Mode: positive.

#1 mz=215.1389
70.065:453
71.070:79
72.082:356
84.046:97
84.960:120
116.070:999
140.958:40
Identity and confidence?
Fragments with one fitting formula: 116.070 C5H10NO2+, 70.065 C4H8N+. Possible markers: 70.065 (proline immonium). No formula scored well. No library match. RT = 1.4 min

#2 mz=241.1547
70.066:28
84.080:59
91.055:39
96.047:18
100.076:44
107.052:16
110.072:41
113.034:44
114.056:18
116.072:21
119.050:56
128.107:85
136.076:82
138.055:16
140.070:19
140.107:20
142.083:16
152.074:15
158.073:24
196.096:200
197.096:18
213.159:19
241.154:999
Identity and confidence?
Composition C12H21N2O3+; not identified further. A better scan would help confirm this. (p = 0.93). RT = 0.6 min.
Peak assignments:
  m/z 241.154 C12H21N2O3+ precursor
  m/z 213.159 C11H21N2O2+
  m/z 196.096 C10H14NO3+
  m/z 158.073 C11H10O+•
  m/z 140.107 C8H14NO+
  m/z 140.070 C7H10NO2+
  m/z 138.055 C7H8NO2+
  m/z 128.107 C7H14NO+
  m/z 113.034 C4H5N2O2+
  m/z 100.076 C5H10NO+
  m/z 91.055 C7H7+
  m/z 84.080 C5H10N+
  m/z 70.066 C4H8N+

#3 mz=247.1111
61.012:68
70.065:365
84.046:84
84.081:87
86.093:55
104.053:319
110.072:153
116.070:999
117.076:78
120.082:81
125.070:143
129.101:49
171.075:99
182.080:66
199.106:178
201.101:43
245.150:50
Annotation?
[M+H]+ of C10H18N2O3S; probably Methionylproline, CSCCC(N)C(=O)N1CCCC1C(=O)O or a near isomer. (p = 0.71). RT = 2.8 min.
Peak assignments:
  m/z 199.106 C9H15N2O3+
  m/z 182.080 C9H12NO3+
  m/z 171.075 C7H11N2O3+
  m/z 129.101 C6H13N2O+
  m/z 125.070 C6H9N2O+
  m/z 116.070 C5H10NO2+
  m/z 104.053 C4H10NS+
  m/z 84.081 C5H10N+
  m/z 70.065 C4H8N+
Structure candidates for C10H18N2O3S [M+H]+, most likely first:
  Methionylproline, CSCCC(N)C(=O)N1CCCC1C(=O)O: 0.71
  something else: 0.29

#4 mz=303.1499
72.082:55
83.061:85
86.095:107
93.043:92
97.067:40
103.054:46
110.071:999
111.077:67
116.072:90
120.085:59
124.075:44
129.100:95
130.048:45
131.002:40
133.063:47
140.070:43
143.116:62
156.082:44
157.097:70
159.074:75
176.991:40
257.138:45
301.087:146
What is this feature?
Fragments with one fitting formula: 157.097 C7H13N2O2+, 110.071 C5H8N3+, 86.095 C5H12N+. Possible markers: 110.071 (histidine immonium). No formula scored well. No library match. RT = 0.7 min

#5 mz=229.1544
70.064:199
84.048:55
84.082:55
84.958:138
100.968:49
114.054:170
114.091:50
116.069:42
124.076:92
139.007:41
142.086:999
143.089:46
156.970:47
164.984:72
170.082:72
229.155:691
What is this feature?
[M]+ of C11H21N2O3; best candidate, uncertain: Tmap, CC(C(=O)N1CCCC1C(=O)[O-])[N+](C)(C)C. A better scan would help confirm this. (p = 0.65). RT = 0.9 min.
Peak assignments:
  m/z 229.155 C11H21N2O3+ precursor
  m/z 142.086 C7H12NO2+
  m/z 124.076 C7H10NO+
  m/z 114.091 C6H12NO+
  m/z 114.054 C5H8NO2+
  m/z 70.064 C4H8N+
Structure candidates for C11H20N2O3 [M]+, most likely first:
  Tmap, CC(C(=O)N1CCCC1C(=O)[O-])[N+](C)(C)C: 0.65
  something else: 0.35

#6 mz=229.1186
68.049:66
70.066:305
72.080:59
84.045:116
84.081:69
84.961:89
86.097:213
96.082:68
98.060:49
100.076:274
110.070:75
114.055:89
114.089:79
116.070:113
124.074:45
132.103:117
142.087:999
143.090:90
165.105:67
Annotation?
Ion formula probably C10H17N2O4+. The call may need more than this one scan. RT = 0.6 min

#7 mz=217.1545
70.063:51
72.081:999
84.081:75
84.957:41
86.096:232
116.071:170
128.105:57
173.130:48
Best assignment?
Ion C10H21N2O3+, likely [M+H]+ of C10H20N2O3; structure open. Class: Carboxylic acids and derivatives. A better scan would help confirm this. (p = 0.89). RT = 1.1 min.
Peak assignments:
  m/z 116.071 C5H10NO2+
  m/z 86.096 C5H12N+
  m/z 84.081 C5H10N+
  m/z 72.081 C4H10N+

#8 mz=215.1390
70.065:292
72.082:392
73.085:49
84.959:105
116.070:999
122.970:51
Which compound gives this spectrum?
[M+H]+ of C10H18N2O3; probably Valylproline, CC(C)C(N)C(=O)N1CCCC1C(=O)O or a near isomer. Class: Carboxylic acids and derivatives. (p = 0.76). RT = 1.9 min.
Peak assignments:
  m/z 116.070 C5H10NO2+
  m/z 70.065 C4H8N+
Structure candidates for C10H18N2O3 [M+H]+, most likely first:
  Valylproline, CC(C)C(N)C(=O)N1CCCC1C(=O)O: 0.76
  something else: 0.24

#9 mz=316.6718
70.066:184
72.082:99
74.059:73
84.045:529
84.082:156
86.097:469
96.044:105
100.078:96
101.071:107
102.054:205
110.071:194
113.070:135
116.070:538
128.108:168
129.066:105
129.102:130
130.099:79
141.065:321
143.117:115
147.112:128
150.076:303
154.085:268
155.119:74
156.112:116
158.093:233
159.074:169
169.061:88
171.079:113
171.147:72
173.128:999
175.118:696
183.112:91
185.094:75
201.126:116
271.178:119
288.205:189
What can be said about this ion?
Fragments with one fitting formula: 116.070 C5H10NO2+, 113.070 C5H9N2O+, 110.071 C5H8N3+, 102.054 C4H8NO2+, 101.071 C4H9N2O+, 96.044 C5H6NO+, 86.097 C5H12N+, 84.045 C4H6NO+. Possible markers: 110.071 (histidine immonium), 86.097 (leucine or isoleucine immonium), 84.045 (glutamate or glutamine fragment). No formula scored well. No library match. RT = 2.9 min

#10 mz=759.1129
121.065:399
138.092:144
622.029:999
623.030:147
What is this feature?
Fragments with one fitting formula: 138.092 C8H12NO+, 121.065 C8H9O+. No formula scored well. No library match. RT = 0.6 min

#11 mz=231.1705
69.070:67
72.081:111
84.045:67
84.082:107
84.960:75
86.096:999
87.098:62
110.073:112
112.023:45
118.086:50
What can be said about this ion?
Tentatively H-Ile-Val-OH, CCC(C)C(N)C(=O)NC(C(=O)O)C(C)C or a related isomer (C11H22N2O3, [M+H]+). (p = 0.56). RT = 2.8 min.
Peak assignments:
  m/z 118.086 C5H12NO2+
  m/z 86.096 C5H12N+
  m/z 72.081 C4H10N+
  m/z 69.070 C5H9+
Structure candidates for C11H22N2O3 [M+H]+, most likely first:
  H-Ile-Val-OH, CCC(C)C(N)C(=O)NC(C(=O)O)C(C)C: 0.40
  Leucylvaline, CC(C)CC(N)C(=O)NC(C(=O)O)C(C)C: 0.06
  something else: 0.54

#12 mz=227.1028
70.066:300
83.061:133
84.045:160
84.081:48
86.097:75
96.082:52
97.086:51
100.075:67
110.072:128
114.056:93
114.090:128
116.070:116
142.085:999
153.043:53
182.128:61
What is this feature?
Fragments with one fitting formula: 116.070 C5H10NO2+, 86.097 C5H12N+, 84.045 C4H6NO+, 83.061 C4H7N2+. Possible markers: 84.045 (glutamate or glutamine fragment). No formula scored well. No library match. RT = 0.5 min

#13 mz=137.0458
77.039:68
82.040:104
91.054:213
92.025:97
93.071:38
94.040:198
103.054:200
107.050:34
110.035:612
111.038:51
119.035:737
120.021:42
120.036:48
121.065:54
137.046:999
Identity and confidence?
Likely Hypoxanthine, Oc1ncnc2nc[nH]c12 (C5H4N4O, [M+H]+). (p = 0.82). RT = 0.4 min.
Peak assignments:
  m/z 137.046 C5H5N4O+ precursor
  m/z 119.035 C5H3N4+
  m/z 110.035 C4H4N3O+
  m/z 94.040 C4H4N3+
  m/z 92.025 C4H2N3+
  m/z 82.040 C3H4N3+
Structure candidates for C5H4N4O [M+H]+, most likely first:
  Hypoxanthine, Oc1ncnc2nc[nH]c12: 0.82
  Allopurinol, Oc1ncnc2n[nH]cc12: 0.05
  something else: 0.13

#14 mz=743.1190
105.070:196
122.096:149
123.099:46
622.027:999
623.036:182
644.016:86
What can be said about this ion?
Fragments with one fitting formula: 122.096 C8H12N+, 105.070 C8H9+. No formula scored well. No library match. RT = 1.5 min

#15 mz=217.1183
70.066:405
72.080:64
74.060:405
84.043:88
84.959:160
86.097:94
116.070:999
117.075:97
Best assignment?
[M+H]+ of C9H16N2O4; probably H-thr-pro-oh, CC(O)C(N)C(=O)N1CCCC1C(=O)O or a near isomer. Class: Carboxylic acids and derivatives. (p = 0.84). RT = 0.5 min.
Peak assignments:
  m/z 116.070 C5H10NO2+
  m/z 86.097 C5H12N+
  m/z 84.043 C4H6NO+
  m/z 74.060 C3H8NO+
  m/z 72.080 C4H10N+
Structure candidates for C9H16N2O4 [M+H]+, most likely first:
  H-thr-pro-oh, CC(O)C(N)C(=O)N1CCCC1C(=O)O: 0.84
  something else: 0.16

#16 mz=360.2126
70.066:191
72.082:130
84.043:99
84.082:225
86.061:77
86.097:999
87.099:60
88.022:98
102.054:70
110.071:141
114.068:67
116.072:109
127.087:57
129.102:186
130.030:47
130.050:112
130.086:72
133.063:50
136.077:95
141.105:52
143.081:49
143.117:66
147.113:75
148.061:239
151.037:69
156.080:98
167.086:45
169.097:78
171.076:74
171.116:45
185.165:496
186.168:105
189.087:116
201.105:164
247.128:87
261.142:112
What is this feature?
Tentatively Leu-Val-Glu, CC(C)CC(N)C(=O)NC(C(=O)NC(CCC(=O)O)C(=O)O)C(C)C or a related isomer (C16H29N3O6, [M+H]+). (p = 0.51). RT = 2.9 min.
Peak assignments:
  m/z 247.128 C10H19N2O5+
  m/z 189.087 C7H13N2O4+
  m/z 185.165 C10H21N2O+
  m/z 171.116 C13H15+
  m/z 171.076 C7H11N2O3+
  m/z 169.097 C8H13N2O2+
  m/z 167.086 C13H11+
  m/z 156.080 C11H10N+
  m/z 148.061 C5H10NO4+
  m/z 143.117 C7H15N2O+
  m/z 143.081 C6H11N2O2+
  m/z 130.086 C6H12NO2+
  m/z 130.050 C5H8NO3+
  m/z 129.102 C6H13N2O+
  m/z 110.071 C5H8N3+
  m/z 102.054 C4H8NO2+
  m/z 86.097 C5H12N+
  m/z 84.043 C4H6NO+
  m/z 70.066 C4H8N+
Structure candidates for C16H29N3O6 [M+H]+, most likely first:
  Leu-Val-Glu, CC(C)CC(N)C(=O)NC(C(=O)NC(CCC(=O)O)C(=O)O)C(C)C: 0.08
  Ile-Val-Glu, CCC(C)C(N)C(=O)NC(C(=O)NC(CCC(=O)O)C(=O)O)C(C)C: 0.06
  something else: 0.86

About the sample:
Organism or sample type: Acinonyx jubatus
Acquired on: maXis
Run details: method: C18 positive ESI maXis; health: unhealthy; material: feces; time: Day 21
Dataset: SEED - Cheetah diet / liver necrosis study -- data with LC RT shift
